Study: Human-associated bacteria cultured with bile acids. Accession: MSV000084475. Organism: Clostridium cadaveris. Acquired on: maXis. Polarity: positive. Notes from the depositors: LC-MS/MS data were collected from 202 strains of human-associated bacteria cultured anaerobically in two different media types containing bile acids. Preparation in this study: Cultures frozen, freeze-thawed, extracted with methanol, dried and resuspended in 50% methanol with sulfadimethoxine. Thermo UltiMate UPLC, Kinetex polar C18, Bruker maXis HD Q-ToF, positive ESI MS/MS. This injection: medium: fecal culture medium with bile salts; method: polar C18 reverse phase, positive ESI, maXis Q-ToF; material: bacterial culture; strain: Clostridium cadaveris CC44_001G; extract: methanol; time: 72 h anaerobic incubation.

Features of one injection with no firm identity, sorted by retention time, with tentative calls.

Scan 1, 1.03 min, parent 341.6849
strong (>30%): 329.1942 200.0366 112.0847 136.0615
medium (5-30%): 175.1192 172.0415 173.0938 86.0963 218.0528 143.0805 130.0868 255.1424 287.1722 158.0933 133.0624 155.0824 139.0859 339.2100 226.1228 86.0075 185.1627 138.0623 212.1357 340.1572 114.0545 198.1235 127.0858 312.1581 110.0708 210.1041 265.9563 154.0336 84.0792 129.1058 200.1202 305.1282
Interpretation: Fragments with one fitting formula: 130.0868 C6H12NO2+, 114.0545 C5H8NO2+, 110.0708 C5H8N3+, 86.0963 C5H12N+. Often a marker: 86.0963 (leucine or isoleucine immonium); isomers are possible.

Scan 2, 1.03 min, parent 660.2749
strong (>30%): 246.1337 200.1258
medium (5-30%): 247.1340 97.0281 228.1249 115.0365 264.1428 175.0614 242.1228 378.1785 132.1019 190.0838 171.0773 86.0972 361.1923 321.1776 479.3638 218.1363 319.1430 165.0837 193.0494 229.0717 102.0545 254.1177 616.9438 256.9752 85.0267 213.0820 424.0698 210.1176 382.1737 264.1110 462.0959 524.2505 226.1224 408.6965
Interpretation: Fragments with one fitting formula: 132.1019 C6H14NO2+, 102.0545 C4H8NO2+, 86.0972 C5H12N+.

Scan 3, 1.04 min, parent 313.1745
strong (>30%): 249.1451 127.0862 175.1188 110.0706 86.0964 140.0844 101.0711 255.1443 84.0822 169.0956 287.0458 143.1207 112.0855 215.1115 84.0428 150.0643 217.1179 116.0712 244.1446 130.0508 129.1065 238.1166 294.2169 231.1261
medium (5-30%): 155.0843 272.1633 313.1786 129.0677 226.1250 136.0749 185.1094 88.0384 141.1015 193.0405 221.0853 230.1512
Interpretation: Fragments with one fitting formula: 116.0712 C5H10NO2+, 110.0706 C5H8N3+, 101.0711 C4H9N2O+, 86.0964 C5H12N+. Often a marker: 110.0706 (histidine immonium), 86.0964 (leucine or isoleucine immonium); isomers are possible.

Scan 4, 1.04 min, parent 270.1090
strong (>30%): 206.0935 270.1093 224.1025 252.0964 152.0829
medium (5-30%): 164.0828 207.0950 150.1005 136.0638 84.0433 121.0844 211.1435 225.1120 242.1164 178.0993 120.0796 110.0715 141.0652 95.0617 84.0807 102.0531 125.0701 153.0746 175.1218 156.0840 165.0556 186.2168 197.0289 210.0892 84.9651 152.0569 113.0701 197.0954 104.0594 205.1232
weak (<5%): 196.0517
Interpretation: Ion formula C11H16N3O5+; adduct and structure open.

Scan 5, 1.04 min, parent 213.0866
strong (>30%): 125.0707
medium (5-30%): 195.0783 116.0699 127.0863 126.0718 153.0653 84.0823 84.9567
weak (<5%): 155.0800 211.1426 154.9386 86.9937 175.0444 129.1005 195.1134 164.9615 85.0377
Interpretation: Ion formula C9H13N2O4+; adduct and structure open. Likely class: Carboxylic acids and derivatives. A better scan would help confirm this. Confidence 0.97.
Assigned peaks: 153.0653 C7H9N2O2+ (C2H4O2 lost) | 127.0863 C6H11N2O+ (C3H2O3 lost) | 125.0707 C6H9N2O+ (C3H4O3 lost) | 116.0699 C5H10NO2+ (C4H3NO2 lost)

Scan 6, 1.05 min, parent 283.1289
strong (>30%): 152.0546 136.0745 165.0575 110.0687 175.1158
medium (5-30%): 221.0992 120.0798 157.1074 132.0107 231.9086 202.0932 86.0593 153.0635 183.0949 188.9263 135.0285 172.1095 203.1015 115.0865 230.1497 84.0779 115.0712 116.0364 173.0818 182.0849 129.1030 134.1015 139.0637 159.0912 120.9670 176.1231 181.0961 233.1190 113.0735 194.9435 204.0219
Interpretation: Ion formula C13H19N2O5+; adduct and structure open. A better scan would help confirm this.

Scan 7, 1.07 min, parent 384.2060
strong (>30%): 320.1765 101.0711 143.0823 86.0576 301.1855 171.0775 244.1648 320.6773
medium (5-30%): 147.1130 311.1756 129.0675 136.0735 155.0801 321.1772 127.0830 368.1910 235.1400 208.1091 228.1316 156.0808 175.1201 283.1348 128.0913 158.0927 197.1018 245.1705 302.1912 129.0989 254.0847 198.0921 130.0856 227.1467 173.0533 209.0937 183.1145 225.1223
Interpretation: Fragments with one fitting formula: 158.0927 C6H12N3O2+, 156.0808 C11H10N+, 147.1130 C6H15N2O2+, 101.0711 C4H9N2O+.

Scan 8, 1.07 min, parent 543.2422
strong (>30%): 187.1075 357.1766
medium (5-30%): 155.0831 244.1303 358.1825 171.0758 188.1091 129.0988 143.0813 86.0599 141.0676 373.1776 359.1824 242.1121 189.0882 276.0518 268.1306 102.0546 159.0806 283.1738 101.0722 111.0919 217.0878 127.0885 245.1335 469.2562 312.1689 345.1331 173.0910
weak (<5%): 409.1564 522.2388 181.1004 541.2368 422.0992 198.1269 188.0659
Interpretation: Likely formula C22H34N6O10 ([M+H]+, ion C22H35N6O10+). Confidence 0.88.
Assigned peaks: 409.1564 C14H25N4O10+ (C8H10N2 lost) | 373.1776 C20H25N2O5+ (C2H10N4O5 lost) | 198.1269 C14H16N+ | 189.0882 C8H9N6+ | 188.0659 C6H10N3O4+ | 187.1075 C8H15N2O3+ | 181.1004 C14H13+ | 171.0758 C7H11N2O3+ | 159.0806 C11H11O+ | 143.0813 C6H11N2O2+ | 111.0919 C6H11N2+ | 102.0546 C4H8NO2+ | 86.0599 C4H8NO+

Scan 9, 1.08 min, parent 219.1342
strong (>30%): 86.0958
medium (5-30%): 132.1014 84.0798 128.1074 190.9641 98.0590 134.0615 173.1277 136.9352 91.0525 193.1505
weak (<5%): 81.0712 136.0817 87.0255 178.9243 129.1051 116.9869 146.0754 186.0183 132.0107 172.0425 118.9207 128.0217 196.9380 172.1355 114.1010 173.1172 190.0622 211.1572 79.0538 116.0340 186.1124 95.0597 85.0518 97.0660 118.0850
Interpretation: Likely formula C9H18N2O4 ([M+H]+, ion C9H19N2O4+). Likely class: Carboxylic acids and derivatives. Confidence 0.89.
Assigned peaks: 173.1277 C8H17N2O2+ (CH2O2 lost) | 132.1014 C6H14NO2+ (C3H5NO2 lost) | 128.1074 C7H14NO+ (C2H5NO3 lost) | 86.0958 C5H12N+ (C4H7NO4 lost)

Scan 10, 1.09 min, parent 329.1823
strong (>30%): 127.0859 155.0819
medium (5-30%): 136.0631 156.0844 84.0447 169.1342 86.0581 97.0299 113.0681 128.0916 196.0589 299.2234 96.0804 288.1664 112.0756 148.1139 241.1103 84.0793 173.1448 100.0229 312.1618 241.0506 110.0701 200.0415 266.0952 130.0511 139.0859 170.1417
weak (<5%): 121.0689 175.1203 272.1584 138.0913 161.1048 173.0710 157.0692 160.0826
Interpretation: Ion formula probably C14H25N4O5+. Confidence 0.55.
Assigned peaks: 173.0710 C10H9N2O+ (C4H16N2O4 lost) | 169.1342 C9H17N2O+ (C5H8N2O4 lost) | 155.0819 C7H11N2O2+ (C7H14N2O3 lost) | 139.0859 C7H11N2O+ (C7H14N2O4 lost) | 138.0913 C8H12NO+ (C6H13N3O4 lost) | 136.0631 C7H8N2O+• | 127.0859 C6H11N2O+ | 112.0756 C6H10NO+ | 96.0804 C6H10N+ | 84.0447 C4H6NO+

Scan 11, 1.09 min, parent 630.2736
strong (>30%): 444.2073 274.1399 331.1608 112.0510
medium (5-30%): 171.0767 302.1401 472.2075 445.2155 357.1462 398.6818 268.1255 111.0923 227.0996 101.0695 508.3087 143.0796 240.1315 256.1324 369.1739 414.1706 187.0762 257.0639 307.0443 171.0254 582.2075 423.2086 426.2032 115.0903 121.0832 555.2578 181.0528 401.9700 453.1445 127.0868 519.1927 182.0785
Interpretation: Likely formula C25H39N7O12 ([M+H]+, ion C25H40N7O12+). A better scan would help confirm this. Confidence 0.79.
Candidates for C25H39N7O12 [M+H]+, with the chance of each: CC(O)C(NC(=O)C1CCCN1C(=O)CNC(=O)C1CC(O)CN1C(=O)C(CCC(=O)O)NC(=O)CN)C(=O)NCC(=O)O (in silico), p=0.11 | other, p=0.89
Assigned peaks: 519.1927 C20H31N4O12+ (C5H9N3 lost) | 426.2032 C23H28N3O5+ | 423.2086 C16H31N4O9+ | 369.1739 C11H25N6O8+ | 357.1462 C19H21N2O5+ | 307.0443 C14H11O8+ | 274.1399 C11H20N3O5+ | 268.1255 C7H18N5O6+ | 257.0639 C7H9N6O5+ | 256.1324 C16H18NO2+ | 227.0996 C5H15N4O6+ | 187.0762 C12H11O2+ | 171.0767 C7H11N2O3+ | 127.0868 C6H11N2O+ | 112.0510 C4H6N3O+ | 111.0923 C6H11N2+

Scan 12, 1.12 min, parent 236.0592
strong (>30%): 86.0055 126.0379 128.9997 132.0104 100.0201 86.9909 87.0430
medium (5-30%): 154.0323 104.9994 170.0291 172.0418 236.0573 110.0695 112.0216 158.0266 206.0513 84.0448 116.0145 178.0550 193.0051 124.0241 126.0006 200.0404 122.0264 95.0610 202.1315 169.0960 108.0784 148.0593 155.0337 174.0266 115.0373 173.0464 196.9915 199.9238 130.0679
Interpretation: Ion formula probably C8H14NO5S+. Confidence 0.53.
Assigned peaks: 236.0573 precursor | 172.0418 C7H10NO2S+ (CH2O2 + H2O lost) | 158.0266 C6H8NO2S+ (C2H6O3 lost) | 154.0323 C7H8NOS+ (CH6O4 lost) | 130.0679 C6H12NS+ (C2H2O5 lost) | 128.9997 C5H5O2S+ (C3H9NO3 lost) | 126.0379 C6H8NS+ (C2H6O5 lost) | 126.0006 C5H4NOS+ (C3H10O4 lost) | 124.0241 C2H6NO5+ (C6H8S lost) | 122.0264 C3H8NO2S+ (C5H6O3 lost) | 112.0216 C5H6NS+ (C3H8O5 lost) | 86.9909 C3H3OS+ (C5H11NO4 lost) | 86.0055 C3H4NS+ (C5H10O5 lost) | 84.0448 C4H6NO+ (C4H8O4S lost)

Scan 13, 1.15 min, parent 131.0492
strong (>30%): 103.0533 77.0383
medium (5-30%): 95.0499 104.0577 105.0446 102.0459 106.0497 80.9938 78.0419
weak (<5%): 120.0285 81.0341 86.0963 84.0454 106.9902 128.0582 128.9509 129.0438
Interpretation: Ion formula C9H7O+; adduct and structure open. A better scan would help confirm this. Confidence 0.98.
Assigned peaks: 103.0533 C8H7+ (CO lost) | 102.0459 C8H6+• | 77.0383 C6H5+ (C3H2O lost)

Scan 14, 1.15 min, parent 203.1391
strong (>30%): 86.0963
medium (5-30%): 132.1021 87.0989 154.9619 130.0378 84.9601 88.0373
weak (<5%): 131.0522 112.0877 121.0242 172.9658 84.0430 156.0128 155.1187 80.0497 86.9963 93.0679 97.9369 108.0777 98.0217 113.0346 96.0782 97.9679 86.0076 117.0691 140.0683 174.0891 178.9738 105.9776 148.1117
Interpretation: Likely formula C9H18N2O3 ([M+H]+, ion C9H19N2O3+). Likely class: Carboxylic acids and derivatives. Confidence 0.88.
Candidates for C9H18N2O3 [M+H]+, with the chance of each: Ala-Ile, CCC(C)C(NC(=O)C(C)N)C(=O)O, p=0.24 | Ala-Leu, CC(C)CC(NC(=O)C(C)N)C(=O)O, p=0.06 | Leu-ala, CC(C)CC(N)C(=O)NC(C)C(=O)O, p=0.04 | other, p=0.66
Assigned peaks: 155.1187 C8H15N2O+ (CH4O2 lost) | 132.1021 C6H14NO2+ (C3H5NO lost) | 86.0963 C5H12N+ (C4H7NO3 lost) | 80.0497 C5H6N+ (C4H13NO3 lost)

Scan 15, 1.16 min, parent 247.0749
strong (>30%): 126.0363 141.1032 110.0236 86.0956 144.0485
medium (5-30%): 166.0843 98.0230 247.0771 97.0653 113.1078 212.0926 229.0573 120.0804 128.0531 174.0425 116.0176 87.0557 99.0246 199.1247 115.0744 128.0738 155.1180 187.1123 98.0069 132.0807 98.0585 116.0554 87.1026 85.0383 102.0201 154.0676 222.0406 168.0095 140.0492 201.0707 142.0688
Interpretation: Ion formula probably C9H15N2O4S+. A better scan would help confirm this. Confidence 0.70.
Assigned peaks: 247.0771 precursor | 155.1180 C8H15N2O+ (CO3S lost) | 154.0676 C8H12NS+ (CH3NO4 lost) | 144.0485 C6H10NOS+ (C3H5NO3 lost) | 142.0688 C7H12NS+ (C2H3NO4 lost) | 141.1032 C7H13N2O+ (C2H2O3S lost) | 132.0807 C9H10N+ (H5NO4S lost) | 128.0531 C6H10NS+ (C3H5NO4 lost) | 126.0363 C6H8NS+ (C3H7NO4 lost) | 120.0804 C8H10N+ (CH5NO4S lost) | 113.1078 C6H13N2+ (C3H2O4S lost) | 110.0236 C5H4NO2+ (C4H11NO2S lost) | 98.0230 C4H4NO2+ (C5H11NO2S lost) | 98.0069 C4H4NS+ (C5H11NO4 lost) | 97.0653 C6H9O+ (C3H6N2O3S lost) | 87.0557 C3H7N2O+ (C6H8O3S lost) | 86.0956 C5H12N+ (C4H3NO4S lost)

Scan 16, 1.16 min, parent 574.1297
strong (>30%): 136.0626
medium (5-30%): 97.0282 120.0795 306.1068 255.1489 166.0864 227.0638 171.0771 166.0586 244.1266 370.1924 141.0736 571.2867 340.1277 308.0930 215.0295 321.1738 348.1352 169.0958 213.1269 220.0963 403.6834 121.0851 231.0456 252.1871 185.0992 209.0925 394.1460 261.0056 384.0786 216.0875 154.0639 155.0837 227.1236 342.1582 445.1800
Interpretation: Likely formula C19H24N7O12P ([M+H]+, ion C19H25N7O12P+). Confidence 0.79.
Candidates for C19H24N7O12P [M+H]+, with the chance of each: Nc1ncnc2c1ncn2C1OC(CO)C(OP(=O)(O)OCC2OC(n3ccc(=O)[nH]c3=O)C(O)C2O)C1O, p=0.21 | Uridylyladenosine, Nc1ncnc2c1ncn2C1OC(COP(=O)(O)OC2C(CO)OC(n3ccc(=O)[nH]c3=O)C2O)C(O)C1O, p=0.12 | Nc1ncnc2c1ncn2C1OC(COP(=O)(O)OC2C(O)C(CO)OC2n2ccc(O)nc2=O)C(O)C1O, p=0.05 | Nc1ncnc2c1ncn2C1OC(CC(OP(=O)(O)O)C2OC(n3ccc(=O)[nH]c3=O)C(O)C2O)C(O)C1O, p=0.05 | Nc1ncnc2c1ncn2C1OC(COCC2OC(n3ccc(=O)[nH]c3=O)C(O)C2O)C(O)C1OP(=O)(O)O, p=0.04 | other, p=0.53
Assigned peaks: 384.0786 C13H14N5O9+ (C6H11N2O3P lost) | 231.0456 C4H11N2O9+ | 227.1236 C7H19N2O6+ | 209.0925 C10H13N2O3+ | 171.0771 C7H11N2O3+ | 166.0864 C9H12NO2+ | 155.0837 C5H16O3P+ | 97.0282 C5H5O2+
